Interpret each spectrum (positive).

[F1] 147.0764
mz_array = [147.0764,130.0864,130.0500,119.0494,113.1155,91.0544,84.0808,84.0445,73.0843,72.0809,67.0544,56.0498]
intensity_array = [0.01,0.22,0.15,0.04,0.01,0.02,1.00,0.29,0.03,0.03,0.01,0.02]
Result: Ion formula C5H11N2O3+; adduct and structure open. tR 0.4 min.

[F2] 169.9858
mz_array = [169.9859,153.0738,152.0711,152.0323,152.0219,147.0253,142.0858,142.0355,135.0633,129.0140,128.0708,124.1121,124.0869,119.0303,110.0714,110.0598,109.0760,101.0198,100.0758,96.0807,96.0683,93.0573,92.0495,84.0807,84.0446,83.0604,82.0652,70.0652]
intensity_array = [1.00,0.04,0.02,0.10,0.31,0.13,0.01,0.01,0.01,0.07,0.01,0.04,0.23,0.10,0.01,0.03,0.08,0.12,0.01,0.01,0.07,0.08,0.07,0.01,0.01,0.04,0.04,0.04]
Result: Formula: undetermined. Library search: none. tR 0.4 min.

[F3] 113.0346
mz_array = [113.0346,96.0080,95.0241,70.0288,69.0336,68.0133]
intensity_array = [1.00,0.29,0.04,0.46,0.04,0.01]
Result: Likely Uracil, O=c1cc[nH]c(=O)[nH]1 (C4H4N2O2, [M+H]+). Confidence 0.80. tR 0.5 min.
Chance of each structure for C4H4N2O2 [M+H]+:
- Uracil, O=c1cc[nH]c(=O)[nH]1 (0.80)
- not listed (0.20)
Fragment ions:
- 113.0346 = C4H5N2O2+ (precursor)
- 96.0080 = C4H2NO2+ loss of NH3
- 95.0241 = C4H3N2O+ loss of H2O
- 70.0288 = C3H4NO+ loss of HNCO

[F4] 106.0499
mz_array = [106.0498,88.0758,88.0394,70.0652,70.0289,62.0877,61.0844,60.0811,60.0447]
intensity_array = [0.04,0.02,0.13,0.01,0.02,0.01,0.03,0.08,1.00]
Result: Likely SERINE, NC(CO)C(=O)O (C3H7NO3, [M+H]+). Class: Carboxylic acids and derivatives. Confidence 0.83. tR 0.4 min.
Chance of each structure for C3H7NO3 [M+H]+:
- SERINE, NC(CO)C(=O)O (0.83)
- not listed (0.17)
Fragment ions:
- 106.0498 = C3H8NO3+ (precursor)
- 88.0394 = C3H6NO2+ loss of H2O
- 60.0447 = C2H6NO+ loss of CH2O2

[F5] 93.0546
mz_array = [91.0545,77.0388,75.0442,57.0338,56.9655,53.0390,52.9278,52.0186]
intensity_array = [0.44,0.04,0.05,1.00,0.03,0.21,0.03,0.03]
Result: Likely Glycerol, OCC(O)CO (C3H8O3, [M+H]+). Class: Organooxygen compounds. Confidence 0.75. tR 0.4 min.
Chance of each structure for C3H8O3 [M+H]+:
- Glycerol, OCC(O)CO (0.75)
- not listed (0.25)
Fragment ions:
- 75.0442 = C3H7O2+ loss of H2O
- 57.0338 = C3H5O+ loss of 2 H2O

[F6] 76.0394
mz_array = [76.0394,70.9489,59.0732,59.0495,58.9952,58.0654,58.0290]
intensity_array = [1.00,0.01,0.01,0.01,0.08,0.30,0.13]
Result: Ion C2H6NO2+, likely [M+H]+ of C2H5NO2; structure open. tR 0.5 min.

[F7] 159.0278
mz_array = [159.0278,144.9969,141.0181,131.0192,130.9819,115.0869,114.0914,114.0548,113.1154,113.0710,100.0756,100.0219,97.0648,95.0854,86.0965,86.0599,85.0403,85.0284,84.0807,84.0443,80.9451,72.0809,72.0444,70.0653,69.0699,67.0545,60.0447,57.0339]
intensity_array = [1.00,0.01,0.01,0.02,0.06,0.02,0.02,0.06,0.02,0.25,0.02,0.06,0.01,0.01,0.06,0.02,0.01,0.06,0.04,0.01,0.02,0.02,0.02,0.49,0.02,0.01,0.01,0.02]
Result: Ion formula probably C5H4N4NaO+. May be an in-source fragment. tR 0.5 min.

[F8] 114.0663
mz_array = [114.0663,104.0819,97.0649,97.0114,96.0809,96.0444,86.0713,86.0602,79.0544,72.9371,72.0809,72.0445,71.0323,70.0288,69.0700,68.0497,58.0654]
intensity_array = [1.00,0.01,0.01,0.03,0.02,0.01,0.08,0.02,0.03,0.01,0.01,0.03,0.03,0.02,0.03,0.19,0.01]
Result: Ion formula C4H8N3O+; adduct and structure open. tR 0.6 min.

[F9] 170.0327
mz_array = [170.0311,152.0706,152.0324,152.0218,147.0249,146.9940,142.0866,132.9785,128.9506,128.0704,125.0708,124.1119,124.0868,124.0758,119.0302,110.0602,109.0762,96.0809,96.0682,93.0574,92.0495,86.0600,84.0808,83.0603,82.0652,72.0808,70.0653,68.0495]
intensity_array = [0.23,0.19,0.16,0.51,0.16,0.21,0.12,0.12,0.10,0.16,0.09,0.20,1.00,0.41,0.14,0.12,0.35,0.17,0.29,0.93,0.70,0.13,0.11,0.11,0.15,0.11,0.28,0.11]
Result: Ion formula C4H9KN3O2+; adduct and structure open. Another ion of the same compound would help confirm this. tR 0.5 min.

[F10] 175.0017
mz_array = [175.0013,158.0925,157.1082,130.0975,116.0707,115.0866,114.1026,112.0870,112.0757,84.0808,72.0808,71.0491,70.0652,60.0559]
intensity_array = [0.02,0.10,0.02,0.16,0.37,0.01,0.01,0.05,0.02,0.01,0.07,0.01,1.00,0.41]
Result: Formula: undetermined. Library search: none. tR 0.5 min.

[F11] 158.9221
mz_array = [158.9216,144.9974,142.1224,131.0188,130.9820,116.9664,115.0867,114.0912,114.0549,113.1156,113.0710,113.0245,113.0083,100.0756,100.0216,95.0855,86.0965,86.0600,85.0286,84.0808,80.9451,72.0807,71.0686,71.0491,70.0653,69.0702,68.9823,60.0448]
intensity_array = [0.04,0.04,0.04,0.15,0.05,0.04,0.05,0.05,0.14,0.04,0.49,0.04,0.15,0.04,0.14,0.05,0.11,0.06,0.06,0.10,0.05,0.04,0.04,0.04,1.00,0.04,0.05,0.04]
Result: Formula: undetermined. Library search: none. tR 0.4 min.

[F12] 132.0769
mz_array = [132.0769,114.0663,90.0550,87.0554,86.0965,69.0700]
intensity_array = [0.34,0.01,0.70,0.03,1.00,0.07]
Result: Ion formula C4H10N3O2+; adduct and structure open. tR 0.4 min.

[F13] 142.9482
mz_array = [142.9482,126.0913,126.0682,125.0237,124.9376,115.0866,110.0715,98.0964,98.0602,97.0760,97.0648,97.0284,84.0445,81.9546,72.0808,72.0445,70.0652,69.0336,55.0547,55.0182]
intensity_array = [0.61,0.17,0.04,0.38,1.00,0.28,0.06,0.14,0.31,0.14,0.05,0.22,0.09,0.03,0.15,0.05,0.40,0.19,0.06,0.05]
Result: Precursor loses H2O to 124.9376. Formula: undetermined. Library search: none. tR 0.5 min.

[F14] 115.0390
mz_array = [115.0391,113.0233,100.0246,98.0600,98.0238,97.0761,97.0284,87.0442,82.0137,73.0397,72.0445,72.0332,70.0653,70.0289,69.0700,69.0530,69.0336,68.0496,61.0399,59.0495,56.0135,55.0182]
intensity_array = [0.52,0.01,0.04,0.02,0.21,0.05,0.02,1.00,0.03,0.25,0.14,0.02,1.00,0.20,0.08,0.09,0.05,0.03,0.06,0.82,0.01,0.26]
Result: Precursor loses CO to 87.0442, C2H4O2 to 55.0182. Low-mass fragments fit 87.0442 C4H7O2+, 73.0397 C2H5N2O+, 70.0289 C3H4NO+, 69.0336 C4H5O+, 59.0495 C3H7O+, 55.0182 C3H3O+. Formula: undetermined. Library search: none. tR 0.5 min.

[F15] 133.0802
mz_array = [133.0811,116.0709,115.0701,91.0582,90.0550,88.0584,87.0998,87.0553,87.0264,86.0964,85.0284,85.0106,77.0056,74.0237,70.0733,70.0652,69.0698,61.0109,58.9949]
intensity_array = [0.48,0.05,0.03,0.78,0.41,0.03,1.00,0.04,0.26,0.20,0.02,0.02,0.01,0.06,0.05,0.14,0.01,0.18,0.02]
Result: Ion formula C4H10N3O2+; adduct and structure open. What was isolated is the M+1 isotope of that ion. tR 0.4 min.

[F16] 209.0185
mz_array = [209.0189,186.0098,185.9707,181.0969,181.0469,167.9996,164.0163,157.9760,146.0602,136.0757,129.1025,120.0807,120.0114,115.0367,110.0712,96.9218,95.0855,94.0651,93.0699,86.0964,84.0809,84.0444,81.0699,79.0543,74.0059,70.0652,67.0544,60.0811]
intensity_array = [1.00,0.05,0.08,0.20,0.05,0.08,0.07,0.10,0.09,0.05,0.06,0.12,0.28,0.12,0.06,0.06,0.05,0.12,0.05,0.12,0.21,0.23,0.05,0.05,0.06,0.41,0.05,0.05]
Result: Low-mass fragments fit 84.0444 C4H6NO+. Often a marker: 84.0444 (glutamate or glutamine fragment); isomers are possible. Formula: undetermined. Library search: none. tR 0.4 min.

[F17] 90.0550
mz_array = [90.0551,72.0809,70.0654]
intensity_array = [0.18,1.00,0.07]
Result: Ion formula C3H8NO2+; adduct and structure open. May be an in-source fragment. Some main peaks are unassigned, so the spectrum may be mixed. tR 0.4 min.

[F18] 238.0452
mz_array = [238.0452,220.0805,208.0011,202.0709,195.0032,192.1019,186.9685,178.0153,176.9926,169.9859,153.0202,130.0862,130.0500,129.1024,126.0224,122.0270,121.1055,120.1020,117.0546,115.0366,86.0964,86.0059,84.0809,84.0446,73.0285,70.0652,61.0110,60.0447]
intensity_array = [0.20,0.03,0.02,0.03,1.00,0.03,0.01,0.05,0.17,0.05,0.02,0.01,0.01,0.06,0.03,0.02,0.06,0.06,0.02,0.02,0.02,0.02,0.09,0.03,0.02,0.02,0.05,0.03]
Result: [M+Na]+ of C5H14NO6P; best candidate, uncertain: glycerol-3-phosphoethanolamine, NCCOP(=O)(O)OCC(O)CO. Confidence 0.58. tR 0.5 min.
Chance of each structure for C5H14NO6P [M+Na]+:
- glycerol-3-phosphoethanolamine, NCCOP(=O)(O)OCC(O)CO (0.58)
- not listed (0.42)
Fragment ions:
- 238.0452 = C5H14NNaO6P+ (precursor)
- 195.0032 = C3H9NaO6P+ loss of C2H5N
- 176.9926 = C3H7NaO5P+ loss of C2H7NO
- 120.1020 = C5H14NO2+
- 84.0809 = C5H10N+

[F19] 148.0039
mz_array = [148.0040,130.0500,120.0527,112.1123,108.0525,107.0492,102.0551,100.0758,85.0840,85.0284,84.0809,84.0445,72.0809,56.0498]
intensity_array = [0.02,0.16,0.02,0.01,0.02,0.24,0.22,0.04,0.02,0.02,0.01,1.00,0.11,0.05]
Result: Ion formula C2H7NNaO3S+; adduct and structure open. Another ion of the same compound would help confirm this. Some main peaks are unassigned, so the spectrum may be mixed. tR 0.5 min.

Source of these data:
Organism or sample type: Mus musculus
Instrument: Q Exactive
Time: 89 days post infection
Method: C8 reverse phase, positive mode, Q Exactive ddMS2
Setting: ileum
Health: healthy
Material: small intestine tissue
Distance from anus: 15 cm
Treatment: uninfected control
Data set: Mice GIMap Small-Intestine Positive
Accession: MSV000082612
